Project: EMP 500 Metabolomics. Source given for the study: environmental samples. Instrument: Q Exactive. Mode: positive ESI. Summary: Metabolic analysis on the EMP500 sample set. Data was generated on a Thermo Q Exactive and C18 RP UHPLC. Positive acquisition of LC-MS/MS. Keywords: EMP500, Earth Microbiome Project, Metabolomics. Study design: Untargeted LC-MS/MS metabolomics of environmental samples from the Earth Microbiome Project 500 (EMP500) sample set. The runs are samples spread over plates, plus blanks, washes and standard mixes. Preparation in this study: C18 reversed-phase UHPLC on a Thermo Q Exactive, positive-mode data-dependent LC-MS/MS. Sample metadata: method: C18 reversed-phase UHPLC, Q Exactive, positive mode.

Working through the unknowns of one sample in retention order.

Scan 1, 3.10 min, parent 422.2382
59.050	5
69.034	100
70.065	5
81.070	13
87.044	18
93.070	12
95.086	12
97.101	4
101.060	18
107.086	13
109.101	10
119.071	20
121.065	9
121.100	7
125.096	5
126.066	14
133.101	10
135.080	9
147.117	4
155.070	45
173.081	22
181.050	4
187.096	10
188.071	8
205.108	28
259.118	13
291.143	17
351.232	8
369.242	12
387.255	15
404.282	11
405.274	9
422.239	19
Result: Best ion formula, uncertain: C19H36NO9+. Confidence 0.51.
Annotated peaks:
422.239 = precursor
291.143 = C13H23O7+
259.118 = C12H19O6+
205.108 = C9H17O5+
188.071 = C11H10NO2+
187.096 = C9H15O4+
181.050 = C9H9O4+
173.081 = C8H13O4+
155.070 = C8H11O3+
147.117 = C11H15+
135.080 = C9H11O+
133.101 = C10H13+
125.096 = C8H13O+
121.100 = C9H13+
121.065 = C8H9O+
119.071 = C5H11O3+
109.101 = C8H13+
107.086 = C8H11+
101.060 = C5H9O2+
97.101 = C7H13+
95.086 = C7H11+
93.070 = C7H9+
87.044 = C4H7O2+
81.070 = C6H9+
69.034 = C4H5O+
59.050 = C3H7O+

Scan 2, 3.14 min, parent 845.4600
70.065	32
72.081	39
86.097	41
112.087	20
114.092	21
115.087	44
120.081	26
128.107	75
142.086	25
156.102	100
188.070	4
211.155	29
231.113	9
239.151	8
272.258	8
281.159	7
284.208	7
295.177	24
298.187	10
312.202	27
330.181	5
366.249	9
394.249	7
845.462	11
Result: [M+H]+ of C43H60N10O8; a weak lead is Malpinin B, CC=C(NC(=O)C(Cc1ccccc1)NC(=O)C(NC(=O)C(CCCNC(=N)N)NC(=O)C(CC(C)C)NC(C)=O)C(C)C)C(=O)NC(Cc1c[nH]c2ccccc12)C(=O)O or something close to it. Confidence 0.52.
Ranked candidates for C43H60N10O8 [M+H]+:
Malpinin B, CC=C(NC(=O)C(Cc1ccccc1)NC(=O)C(NC(=O)C(CCCNC(=N)N)NC(=O)C(CC(C)C)NC(C)=O)C(C)C)C(=O)NC(Cc1c[nH]c2ccccc12)C(=O)O (30%)
Malpinin C, CC=C(NC(=O)C(Cc1ccccc1)NC(=O)C(CC(C)C)NC(=O)C(CCCN=C(N)N)NC(=O)C(NC(C)=O)C(C)C)C(=O)NC(Cc1c[nH]c2ccccc12)C(=O)O (22%)
not listed (48%)
Annotated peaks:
845.462 = precursor
330.181 = C18H24N3O3+
284.208 = C13H26N5O2+
239.151 = C11H19N4O2+
231.113 = C13H15N2O2+
211.155 = C10H19N4O+
188.070 = C11H10NO2+
156.102 = C8H14NO2+
142.086 = C7H12NO2+
128.107 = C7H14NO+
120.081 = C8H10N+
115.087 = C5H11N2O+
114.092 = C6H12NO+
112.087 = C5H10N3+
86.097 = C5H12N+
72.081 = C4H10N+
70.065 = C4H8N+

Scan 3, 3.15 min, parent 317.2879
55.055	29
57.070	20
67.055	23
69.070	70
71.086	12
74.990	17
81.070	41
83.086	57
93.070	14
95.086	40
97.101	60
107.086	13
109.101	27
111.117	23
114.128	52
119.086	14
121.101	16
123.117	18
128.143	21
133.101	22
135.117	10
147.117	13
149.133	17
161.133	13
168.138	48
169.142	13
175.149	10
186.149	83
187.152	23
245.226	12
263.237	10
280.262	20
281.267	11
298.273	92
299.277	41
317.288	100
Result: Losses from the precursor: 2 H2O to 281.267. By mass alone: 114.128 C7H16N+, 111.117 C8H15+, 109.101 C8H13+, 107.086 C8H11+, 97.101 C7H13+, 95.086 C7H11+, 93.070 C7H9+, 83.086 C6H11+, 81.070 C6H9+, 71.086 C5H11+, 69.070 C5H9+, 67.055 C5H7+, 57.070 C4H9+, 55.055 C4H7+.

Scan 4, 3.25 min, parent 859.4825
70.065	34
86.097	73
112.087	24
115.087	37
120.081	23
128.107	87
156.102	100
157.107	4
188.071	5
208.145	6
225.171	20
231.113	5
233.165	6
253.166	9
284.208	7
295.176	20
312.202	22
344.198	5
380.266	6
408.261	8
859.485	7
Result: [M+H]+ of C44H62N10O8; a weak lead is Malpinin A, CC=C(NC(=O)C(Cc1ccccc1)NC(=O)C(CC(C)C)NC(=O)C(CCCNC(=N)N)NC(=O)C(CC(C)C)NC(C)=O)C(=O)NC(Cc1c[nH]c2ccccc12)C(=O)O or something close to it. Confidence 0.52.
Ranked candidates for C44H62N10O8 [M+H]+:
Malpinin A, CC=C(NC(=O)C(Cc1ccccc1)NC(=O)C(CC(C)C)NC(=O)C(CCCNC(=N)N)NC(=O)C(CC(C)C)NC(C)=O)C(=O)NC(Cc1c[nH]c2ccccc12)C(=O)O (39%)
not listed (61%)
Annotated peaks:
859.485 = precursor
344.198 = C19H26N3O3+
284.208 = C13H26N5O2+
253.166 = C12H21N4O2+
233.165 = C14H21N2O+
231.113 = C13H15N2O2+
225.171 = C11H21N4O+
208.145 = C11H18N3O+
188.071 = C11H10NO2+
156.102 = C8H14NO2+
128.107 = C7H14NO+
120.081 = C8H10N+
115.087 = C5H11N2O+
112.087 = C5H10N3+
86.097 = C5H12N+
70.065 = C4H8N+

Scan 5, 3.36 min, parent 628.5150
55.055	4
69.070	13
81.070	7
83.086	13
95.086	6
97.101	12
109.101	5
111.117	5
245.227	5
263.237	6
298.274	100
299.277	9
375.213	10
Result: Best ion formula, uncertain: C36H70NO7+. Confidence 0.53.
Annotated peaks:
298.274 = C18H36NO2+
263.237 = C18H31O+
245.227 = C18H29+
111.117 = C8H15+
109.101 = C8H13+
97.101 = C7H13+
95.086 = C7H11+
83.086 = C6H11+
81.070 = C6H9+
69.070 = C5H9+
55.055 = C4H7+

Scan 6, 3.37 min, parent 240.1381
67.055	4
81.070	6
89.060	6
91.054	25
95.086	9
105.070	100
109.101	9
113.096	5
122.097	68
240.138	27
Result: Tentatively 2-phenyl-N-(2-phenylethyl)acetamide, O=C(Cc1ccccc1)NCCc1ccccc1 (C16H17NO, [M+H]+). Confidence 0.69.
Ranked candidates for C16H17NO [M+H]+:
2-phenyl-N-(2-phenylethyl)acetamide, O=C(Cc1ccccc1)NCCc1ccccc1 (69%)
not listed (31%)
Annotated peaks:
240.138 = precursor
122.097 = C8H12N+
113.096 = C7H13O+
109.101 = C8H13+
105.070 = C8H9+
95.086 = C7H11+
91.054 = C7H7+
81.070 = C6H9+
67.055 = C5H7+

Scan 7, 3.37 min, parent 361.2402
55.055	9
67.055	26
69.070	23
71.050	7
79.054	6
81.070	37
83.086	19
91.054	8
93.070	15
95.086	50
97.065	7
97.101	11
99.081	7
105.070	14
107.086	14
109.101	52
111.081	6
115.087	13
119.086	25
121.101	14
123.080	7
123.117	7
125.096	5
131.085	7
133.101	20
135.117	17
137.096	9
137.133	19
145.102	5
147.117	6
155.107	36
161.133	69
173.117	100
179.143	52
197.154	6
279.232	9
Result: Candidate ion formulas, none certain: C19H37O4S+ (97% of fragment height). If right, neutral C19H36O4S, [M+H]+. If C19H37O4S+: peaks explained: 279.232 C18H31O2+, 197.154 C12H21O2+, 179.143 C12H19O+, 173.117 C9H17O3+, 161.133 C12H17+, 155.107 C9H15O2+, 147.117 C11H15+, 145.102 C11H13+, 137.133 C10H17+, 137.096 C9H13O+, 135.117 C10H15+, 133.101 C10H13+, 131.085 C10H11+, 125.096 C8H13O+, 123.117 C9H15+, 123.080 C8H11O+, 121.101 C9H13+, 119.086 C9H11+, 111.081 C7H11O+, 109.101 C8H13+, 107.086 C8H11+, 105.070 C8H9+, 99.081 C6H11O+, 97.101 C7H13+, 97.065 C6H9O+, 95.086 C7H11+, 93.070 C7H9+, 91.054 C7H7+, 83.086 C6H11+, 81.070 C6H9+, 79.054 C6H7+, 71.050 C4H7O+, 69.070 C5H9+, 67.055 C5H7+, 55.055 C4H7+.

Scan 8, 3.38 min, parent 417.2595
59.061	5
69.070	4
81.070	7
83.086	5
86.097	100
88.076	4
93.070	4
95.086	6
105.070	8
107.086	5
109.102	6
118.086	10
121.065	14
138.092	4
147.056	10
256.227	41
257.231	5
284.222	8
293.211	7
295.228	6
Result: By mass alone: 121.065 C8H9O+, 118.086 C5H12NO2+, 109.102 C8H13+, 107.086 C8H11+, 105.070 C8H9+, 95.086 C7H11+, 86.097 C5H12N+, 81.070 C6H9+. Candidate ion formulas, none certain: C20H37N2O7+ (97% of fragment height).
